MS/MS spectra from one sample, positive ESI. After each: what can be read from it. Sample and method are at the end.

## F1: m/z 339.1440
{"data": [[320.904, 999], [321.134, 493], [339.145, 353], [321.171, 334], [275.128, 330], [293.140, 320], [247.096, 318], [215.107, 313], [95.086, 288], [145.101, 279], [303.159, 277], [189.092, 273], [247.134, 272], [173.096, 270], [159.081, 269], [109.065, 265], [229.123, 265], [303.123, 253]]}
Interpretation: Likely formula C17H22O7 ([M+H]+, ion C17H23O7+). (p = 0.88). Observed at 0.2 min.
Assigned peaks: 95.086: C7H11+ | 109.065: C7H9O+ | 145.101: C11H13+ | 159.081: C11H11O+ | 173.096: C12H13O+ | 189.092: C12H13O2+ | 215.107: C14H15O2+ | 229.123: C15H17O2+ | 247.096: C14H15O4+ | 275.128: C16H19O4+ | 303.123: C17H19O5+ | 321.134: C17H21O6+ | 339.145: C17H23O7+ (precursor)

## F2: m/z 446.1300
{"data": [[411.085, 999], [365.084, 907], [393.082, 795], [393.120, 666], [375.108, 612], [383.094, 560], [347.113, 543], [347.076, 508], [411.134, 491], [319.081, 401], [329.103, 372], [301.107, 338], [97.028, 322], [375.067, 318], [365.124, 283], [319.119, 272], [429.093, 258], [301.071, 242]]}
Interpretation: Tentative composition C18H24NO12+. Observed at 1.4 min.

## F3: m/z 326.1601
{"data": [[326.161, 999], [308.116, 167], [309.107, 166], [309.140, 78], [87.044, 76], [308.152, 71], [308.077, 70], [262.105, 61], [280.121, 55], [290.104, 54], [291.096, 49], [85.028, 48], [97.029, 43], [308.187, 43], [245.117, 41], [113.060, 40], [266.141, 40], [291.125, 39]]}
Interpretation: Tentative composition C16H24NO6+. Observed at 1.5 min.

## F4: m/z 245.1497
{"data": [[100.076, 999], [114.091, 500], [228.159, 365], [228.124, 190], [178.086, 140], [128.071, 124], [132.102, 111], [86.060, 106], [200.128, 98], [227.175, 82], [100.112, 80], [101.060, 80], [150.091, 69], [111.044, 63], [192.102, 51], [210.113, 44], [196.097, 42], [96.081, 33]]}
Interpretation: Likely formula C11H20N2O4 ([M+H]+, ion C11H21N2O4+). (p = 0.73). Observed at 2.4 min.
Assigned peaks: 86.060: C4H8NO+ | 100.076: C5H10NO+ | 100.112: C6H14N+ | 101.060: C5H9O2+ | 111.044: C6H7O2+ | 114.091: C6H12NO+ | 128.071: C6H10NO2+ | 132.102: C6H14NO2+ | 150.091: C9H12NO+ | 178.086: C10H12NO2+ | 192.102: C11H14NO2+ | 196.097: C10H14NO3+ | 200.128: C10H18NO3+ | 210.113: C11H16NO3+ | 228.124: C11H18NO4+

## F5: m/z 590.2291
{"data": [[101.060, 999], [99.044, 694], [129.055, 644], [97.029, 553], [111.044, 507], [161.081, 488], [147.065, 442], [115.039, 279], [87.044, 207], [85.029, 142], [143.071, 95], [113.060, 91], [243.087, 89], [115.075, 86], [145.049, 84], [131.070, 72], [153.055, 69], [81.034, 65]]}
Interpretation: Tentative composition C22H40NO17+. (p = 0.75). Observed at 2.5 min.
Assigned peaks: 81.034: C5H5O+ | 85.029: C4H5O2+ | 87.044: C4H7O2+ | 97.029: C5H5O2+ | 99.044: C5H7O2+ | 101.060: C5H9O2+ | 111.044: C6H7O2+ | 113.060: C6H9O2+ | 115.039: C5H7O3+ | 115.075: C6H11O2+ | 129.055: C6H9O3+ | 131.070: C6H11O3+ | 143.071: C7H11O3+ | 145.049: C6H9O4+ | 147.065: C6H11O4+ | 153.055: C8H9O3+ | 161.081: C7H13O4+ | 243.087: C11H15O6+

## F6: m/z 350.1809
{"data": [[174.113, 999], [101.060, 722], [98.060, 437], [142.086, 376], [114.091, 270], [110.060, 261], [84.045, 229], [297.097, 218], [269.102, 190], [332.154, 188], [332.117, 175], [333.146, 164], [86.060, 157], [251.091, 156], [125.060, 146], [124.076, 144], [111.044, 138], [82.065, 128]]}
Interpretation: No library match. Candidate ion formulas, none certain: C15H28NO8+ (79% of fragment height). Under C15H28NO8+: fragments: 269.102 C13H17O6+, 251.091 C13H15O5+, 174.113 C8H16NO3+, 125.060 C7H9O2+, 111.044 C6H7O2+, 101.060 C5H9O2+. Observed at 2.7 min.

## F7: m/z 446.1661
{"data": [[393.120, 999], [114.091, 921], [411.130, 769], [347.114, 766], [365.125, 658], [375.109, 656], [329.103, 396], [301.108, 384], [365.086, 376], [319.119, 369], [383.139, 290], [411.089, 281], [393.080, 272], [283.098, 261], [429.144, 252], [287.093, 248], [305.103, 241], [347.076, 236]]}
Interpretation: Composition C19H28NO11+; not identified further. (p = 0.99). Observed at 2.7 min.
Assigned peaks: 301.108: C17H17O5+ | 305.103: C16H17O6+ | 319.119: C17H19O6+ | 329.103: C18H17O6+ | 347.076: C17H15O8+ | 347.114: C18H19O7+ | 365.086: C17H17O9+ | 375.109: C19H19O8+ | 411.130: C19H23O10+

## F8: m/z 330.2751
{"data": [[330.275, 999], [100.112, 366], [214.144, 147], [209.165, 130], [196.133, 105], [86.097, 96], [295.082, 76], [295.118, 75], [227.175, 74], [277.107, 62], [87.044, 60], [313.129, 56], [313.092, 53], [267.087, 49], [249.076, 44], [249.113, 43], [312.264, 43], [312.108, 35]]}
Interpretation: Likely formula C17H35N3O3 ([M+H]+, ion C17H36N3O3+). (p = 0.85). Observed at 2.8 min.
Assigned peaks: 86.097: C5H12N+ | 87.044: C4H7O2+ | 100.112: C6H14N+ | 214.144: C11H20NO3+ | 227.175: C12H23N2O2+ | 312.264: C17H34N3O2+ | 330.275: C17H36N3O3+ (precursor)

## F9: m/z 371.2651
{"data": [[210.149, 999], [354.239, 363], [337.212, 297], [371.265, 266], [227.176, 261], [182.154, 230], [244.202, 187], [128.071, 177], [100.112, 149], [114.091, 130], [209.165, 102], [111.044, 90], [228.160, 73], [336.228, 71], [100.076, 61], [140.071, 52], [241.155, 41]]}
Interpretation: [M+H]+ of C18H34N4O4, probably N'-[6-[(6-amino-6-oxohexanoyl)amino]hexyl]hexanediamide, NC(=O)CCCCC(=O)NCCCCCCNC(=O)CCCCC(N)=O. (p = 0.76). Observed at 3.0 min.
Structure candidates for C18H34N4O4 [M+H]+, most likely first: 0.76 N'-[6-[(6-amino-6-oxohexanoyl)amino]hexyl]hexanediamide, NC(=O)CCCCC(=O)NCCCCCCNC(=O)CCCCC(N)=O | 0.24 none of these
Assigned peaks: 100.076: C5H10NO+ from *CCCCC(N)=O | 100.112: C6H14N+ | 111.044: C6H7O2+ | 114.091: C6H12NO+ | 128.071: C6H10NO2+ from *C(=O)CCCCC(N)=O | 140.071: C7H10NO2+ | 182.154: C11H20NO+ | 209.165: C12H21N2O+ | 210.149: C12H20NO2+ | 227.176: C12H23N2O2+ from *CCCCCCNC(=O)CCCCC(N)=O | 228.160: C12H22NO3+ | 241.155: C12H21N2O3+ | 244.202: C12H26N3O2+ from *NCCCCCCNC(=O)CCCCC(N)=O | 336.228: C18H30N3O3+ | 354.239: C18H32N3O4+ | 371.265: C18H35N4O4+ (precursor)

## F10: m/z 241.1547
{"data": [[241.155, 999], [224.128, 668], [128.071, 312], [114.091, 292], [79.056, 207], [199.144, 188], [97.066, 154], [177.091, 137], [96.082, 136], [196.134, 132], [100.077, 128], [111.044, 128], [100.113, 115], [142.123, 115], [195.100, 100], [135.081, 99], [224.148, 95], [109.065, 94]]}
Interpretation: Likely formula C12H20N2O3 ([M+H]+, ion C12H21N2O3+). (p = 0.77). Observed at 3.3 min.
Assigned peaks: 109.065: C7H9O+ | 111.044: C6H7O2+ | 114.091: C6H12NO+ | 128.071: C6H10NO2+ | 135.081: C9H11O+ | 142.123: C8H16NO+ | 177.091: C11H13O2+ | 196.134: C11H18NO2+ | 199.144: C10H19N2O2+ | 224.128: C12H18NO3+ | 241.155: C12H21N2O3+ (precursor)

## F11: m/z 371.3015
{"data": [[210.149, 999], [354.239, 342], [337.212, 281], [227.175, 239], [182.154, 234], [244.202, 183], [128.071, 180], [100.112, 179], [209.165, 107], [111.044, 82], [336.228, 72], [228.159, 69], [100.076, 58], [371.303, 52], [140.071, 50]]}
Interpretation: Likely formula C19H38N4O3 ([M+H]+, ion C19H39N4O3+). This scan alone may not settle the call. (p = 0.86). Observed at 3.3 min.
Structure candidates for C19H38N4O3 [M+H]+, most likely first: 0.14 NCCCCCCNC(=O)CCCCC(=O)NCCCCCCNC=O (in silico) | 0.86 none of these
Assigned peaks: 100.076: C5H10NO+ | 100.112: C6H14N+ | 111.044: C6H7O2+ | 128.071: C6H10NO2+ | 140.071: C7H10NO2+ | 182.154: C11H20NO+ | 209.165: C12H21N2O+ | 210.149: C12H20NO2+ | 227.175: C12H23N2O2+ | 228.159: C12H22NO3+ | 244.202: C12H26N3O2+ | 371.303: C19H39N4O3+ (precursor)

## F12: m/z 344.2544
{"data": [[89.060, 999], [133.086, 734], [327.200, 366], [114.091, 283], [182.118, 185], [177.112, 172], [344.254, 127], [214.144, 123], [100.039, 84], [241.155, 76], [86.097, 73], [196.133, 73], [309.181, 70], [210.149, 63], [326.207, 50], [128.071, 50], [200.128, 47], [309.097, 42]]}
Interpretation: Likely formula C17H33N3O4 ([M+H]+, ion C17H34N3O4+). Class: Fatty Acyls. (p = 0.89). Observed at 3.4 min.
Assigned peaks: 86.097: C5H12N+ | 100.039: C4H6NO2+ | 114.091: C6H12NO+ | 128.071: C6H10NO2+ | 182.118: C10H16NO2+ | 196.133: C11H18NO2+ | 200.128: C10H18NO3+ | 210.149: C12H20NO2+ | 214.144: C11H20NO3+ | 241.155: C12H21N2O3+ | 344.254: C17H34N3O4+ (precursor)

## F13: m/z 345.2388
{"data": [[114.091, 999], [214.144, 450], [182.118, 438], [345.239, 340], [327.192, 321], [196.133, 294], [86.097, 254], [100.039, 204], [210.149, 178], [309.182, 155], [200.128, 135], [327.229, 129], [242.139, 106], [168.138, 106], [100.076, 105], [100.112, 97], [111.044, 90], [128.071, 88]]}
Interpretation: Likely formula C17H32N2O5 ([M+H]+, ion C17H33N2O5+). (p = 0.84). Observed at 4.0 min.
Assigned peaks: 86.097: C5H12N+ | 100.039: C4H6NO2+ | 100.076: C5H10NO+ | 100.112: C6H14N+ | 111.044: C6H7O2+ | 114.091: C6H12NO+ | 128.071: C6H10NO2+ | 168.138: C10H18NO+ | 182.118: C10H16NO2+ | 196.133: C11H18NO2+ | 200.128: C10H18NO3+ | 210.149: C12H20NO2+ | 214.144: C11H20NO3+ | 242.139: C12H20NO4+ | 327.229: C17H31N2O4+ | 345.239: C17H33N2O5+ (precursor)

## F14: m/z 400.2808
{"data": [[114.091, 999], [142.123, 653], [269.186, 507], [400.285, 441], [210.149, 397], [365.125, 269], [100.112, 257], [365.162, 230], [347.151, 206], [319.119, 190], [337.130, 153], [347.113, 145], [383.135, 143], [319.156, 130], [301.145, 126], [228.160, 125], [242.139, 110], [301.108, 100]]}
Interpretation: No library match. Candidate ion formulas, none certain: C20H38N3O5+ (50% of fragment height). The first would be C20H37N3O5 as [M+H]+. Under C20H38N3O5+: fragment formulas: 269.186 C14H25N2O3+, 242.139 C12H20NO4+, 228.160 C12H22NO3+, 210.149 C12H20NO2+, 142.123 C8H16NO+, 114.091 C6H12NO+, 100.112 C6H14N+. Observed at 4.6 min.

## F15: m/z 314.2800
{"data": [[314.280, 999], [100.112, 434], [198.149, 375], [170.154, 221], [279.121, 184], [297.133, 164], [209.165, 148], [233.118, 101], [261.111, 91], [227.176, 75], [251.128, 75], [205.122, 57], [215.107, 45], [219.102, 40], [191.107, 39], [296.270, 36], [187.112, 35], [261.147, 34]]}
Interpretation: Likely formula C17H35N3O2 ([M+H]+, ion C17H36N3O2+). (p = 0.87). Observed at 4.7 min.
Structure candidates for C17H35N3O2 [M+H]+, most likely first: 0.16 CCCCCNC(=O)CCCCC(=O)NCCCCCCN (in silico) | 0.84 none of these
Assigned peaks: 100.112: C6H14N+ | 170.154: C10H20NO+ | 198.149: C11H20NO2+ | 227.176: C12H23N2O2+ | 296.270: C17H34N3O+ | 314.280: C17H36N3O2+ (precursor)

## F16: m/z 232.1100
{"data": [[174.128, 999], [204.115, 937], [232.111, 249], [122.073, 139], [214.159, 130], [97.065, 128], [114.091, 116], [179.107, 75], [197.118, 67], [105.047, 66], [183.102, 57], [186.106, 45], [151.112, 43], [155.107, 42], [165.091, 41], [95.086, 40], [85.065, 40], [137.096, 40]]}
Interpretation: Likely formula C11H20ClNO3 ([M+H-H2O]+, ion C11H19ClNO2+). This scan alone may not settle the call. (p = 0.83). Observed at 4.9 min.
Structure candidates, most likely first: 0.13 O=C(O)CCCCC(=O)NCCCCCCl as [M+H-H2O]+ (in silico) | 0.09 1-(5-chloropentyl)azepane-2,7-dione, O=C1CCCCC(=O)N1CCCCCCl as [M+H]+ | 0.78 none of these
Assigned peaks: 95.086: C7H11+ | 97.065: C6H9O+ | 105.047: C5H10Cl+ | 114.091: C6H12NO+ | 122.073: C5H13ClN+ | 151.112: C10H15O+ | 155.107: C9H15O2+ | 204.115: C10H19ClNO+ | 232.111: C11H19ClNO2+ (precursor)

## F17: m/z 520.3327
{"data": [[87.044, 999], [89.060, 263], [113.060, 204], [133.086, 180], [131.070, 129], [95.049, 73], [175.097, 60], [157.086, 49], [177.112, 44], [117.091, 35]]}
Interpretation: [M+NH4]+ of C22H46O12; best candidate, uncertain: undecaethylene glycol, OCCOCCOCCOCCOCCOCCOCCOCCOCCOCCOCCO. (p = 0.70). Observed at 5.0 min.
Structure candidates for C22H46O12 [M+NH4]+, most likely first: 0.70 undecaethylene glycol, OCCOCCOCCOCCOCCOCCOCCOCCOCCOCCOCCO | 0.30 none of these
Assigned peaks: 87.044: C4H7O2+ | 89.060: C4H9O2+ | 95.049: C6H7O+ | 113.060: C6H9O2+ | 131.070: C6H11O3+ | 133.086: C6H13O3+ | 157.086: C8H13O3+ | 175.097: C8H15O4+ | 177.112: C8H17O4+

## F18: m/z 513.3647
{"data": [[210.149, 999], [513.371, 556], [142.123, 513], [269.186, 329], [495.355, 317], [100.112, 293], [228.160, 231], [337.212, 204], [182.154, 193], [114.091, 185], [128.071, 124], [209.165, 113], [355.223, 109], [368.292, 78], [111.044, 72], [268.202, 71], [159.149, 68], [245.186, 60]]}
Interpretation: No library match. Candidate ion formulas, none certain: C26H49N4O6+ (100% of fragment height). The first would be C26H48N4O6 as [M+H]+. Under C26H49N4O6+: peaks explained: 495.355 C26H47N4O5+, 368.292 C20H38N3O3+, 355.223 C18H31N2O5+, 337.212 C18H29N2O4+, 269.186 C14H25N2O3+, 268.202 C14H26N3O2+, 245.186 C12H25N2O3+, 228.160 C12H22NO3+, 210.149 C12H20NO2+, 209.165 C12H21N2O+, 182.154 C11H20NO+, 159.149 C8H19N2O+, 142.123 C8H16NO+, 128.071 C6H10NO2+, 114.091 C6H12NO+, 111.044 C6H7O2+, 100.112 C6H14N+. Mass differences fit H2O to 495.355. Observed at 5.0 min.

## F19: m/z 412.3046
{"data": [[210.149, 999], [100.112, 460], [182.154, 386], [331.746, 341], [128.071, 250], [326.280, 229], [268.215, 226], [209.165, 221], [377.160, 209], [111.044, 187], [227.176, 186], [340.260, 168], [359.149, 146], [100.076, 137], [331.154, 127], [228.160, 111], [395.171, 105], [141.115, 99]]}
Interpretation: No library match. No formula scored well. Small ions: 128.071 C6H10NO2+, 111.044 C6H7O2+, 100.112 C6H14N+, 100.076 C5H10NO+. Observed at 5.1 min.

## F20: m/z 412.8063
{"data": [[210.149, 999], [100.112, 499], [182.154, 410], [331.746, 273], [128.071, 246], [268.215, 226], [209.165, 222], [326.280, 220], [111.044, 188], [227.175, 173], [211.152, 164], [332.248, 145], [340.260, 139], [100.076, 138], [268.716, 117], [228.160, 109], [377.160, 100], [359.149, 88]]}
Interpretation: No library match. No formula scored well. Small ions: 128.071 C6H10NO2+, 111.044 C6H7O2+, 100.112 C6H14N+, 100.076 C5H10NO+. Observed at 5.1 min.

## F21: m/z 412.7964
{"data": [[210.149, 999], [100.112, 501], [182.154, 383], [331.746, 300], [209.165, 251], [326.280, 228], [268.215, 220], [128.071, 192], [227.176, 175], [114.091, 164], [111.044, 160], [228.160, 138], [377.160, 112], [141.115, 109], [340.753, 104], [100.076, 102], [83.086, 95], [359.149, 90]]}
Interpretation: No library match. No formula scored well. Small ions: 128.071 C6H10NO2+, 114.091 C6H12NO+, 111.044 C6H7O2+, 100.112 C6H14N+, 100.076 C5H10NO+, 83.086 C6H11+. Observed at 5.4 min.

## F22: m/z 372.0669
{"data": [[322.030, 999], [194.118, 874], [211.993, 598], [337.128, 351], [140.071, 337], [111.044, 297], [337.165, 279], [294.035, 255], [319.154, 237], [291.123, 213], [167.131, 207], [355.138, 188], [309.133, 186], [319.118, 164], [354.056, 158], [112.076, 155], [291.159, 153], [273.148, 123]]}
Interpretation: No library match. Candidate ion formulas, none certain: C15H19NO6PS+ (57% of fragment height); C16H19ClNO5S+ (65% of fragment height). Mass differences fit H2O to 354.056. Small ions: 140.071 C7H10NO2+, 112.076 C6H10NO+, 111.044 C6H7O2+. Observed at 5.5 min.

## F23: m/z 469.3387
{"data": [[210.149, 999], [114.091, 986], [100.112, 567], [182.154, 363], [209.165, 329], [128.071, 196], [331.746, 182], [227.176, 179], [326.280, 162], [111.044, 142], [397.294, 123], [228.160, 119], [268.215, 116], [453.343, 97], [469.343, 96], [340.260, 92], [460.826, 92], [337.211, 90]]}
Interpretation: Likely formula C24H44N4O5 ([M+H]+, ion C24H45N4O5+). (p = 0.80). Observed at 5.6 min.
Assigned peaks: 100.112: C6H14N+ | 111.044: C6H7O2+ | 114.091: C6H12NO+ | 128.071: C6H10NO2+ | 182.154: C11H20NO+ | 209.165: C12H21N2O+ | 210.149: C12H20NO2+ | 227.176: C12H23N2O2+ | 228.160: C12H22NO3+ | 326.280: C18H36N3O2+ | 340.260: C18H34N3O3+ | 469.343: C24H45N4O5+ (precursor)

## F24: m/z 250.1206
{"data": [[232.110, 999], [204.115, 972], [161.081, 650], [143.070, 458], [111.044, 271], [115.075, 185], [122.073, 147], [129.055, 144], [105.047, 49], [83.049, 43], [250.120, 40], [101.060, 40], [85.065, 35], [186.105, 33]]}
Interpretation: Likely formula C11H20ClNO3 ([M+H]+, ion C11H21ClNO3+). (p = 0.76). Observed at 5.8 min.
Structure candidates for C11H20ClNO3 [M+H]+, most likely first: 0.21 O=C(O)CCCCC(=O)NCCCCCCl (in silico) | 0.79 none of these
Assigned peaks: 83.049: C5H7O+ | 105.047: C5H10Cl+ | 111.044: C6H7O2+ | 115.075: C6H11O2+ | 122.073: C5H13ClN+ | 129.055: C6H9O3+ | 143.070: C7H11O3+ | 204.115: C10H19ClNO+ | 232.110: C11H19ClNO2+ | 250.120: C11H21ClNO3+ (precursor)

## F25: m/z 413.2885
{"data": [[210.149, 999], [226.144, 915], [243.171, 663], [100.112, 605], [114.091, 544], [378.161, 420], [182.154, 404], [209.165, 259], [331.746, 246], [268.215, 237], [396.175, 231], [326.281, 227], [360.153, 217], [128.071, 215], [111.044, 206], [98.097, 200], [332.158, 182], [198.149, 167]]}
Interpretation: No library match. No formula scored well. Small ions: 128.071 C6H10NO2+, 114.091 C6H12NO+, 111.044 C6H7O2+, 100.112 C6H14N+, 98.097 C6H12N+. Observed at 5.8 min.

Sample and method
Source given for the study: environmental samples
Acquired on: Q Exactive
Study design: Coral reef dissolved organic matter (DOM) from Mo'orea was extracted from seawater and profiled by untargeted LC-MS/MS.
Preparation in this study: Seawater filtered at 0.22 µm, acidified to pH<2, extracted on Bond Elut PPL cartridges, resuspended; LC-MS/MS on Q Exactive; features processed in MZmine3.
Material: seawater DOM (PPL extract)
Setting: coral reef, Mo'orea
Method: Q Exactive LC-MS/MS, PPL extract
Study: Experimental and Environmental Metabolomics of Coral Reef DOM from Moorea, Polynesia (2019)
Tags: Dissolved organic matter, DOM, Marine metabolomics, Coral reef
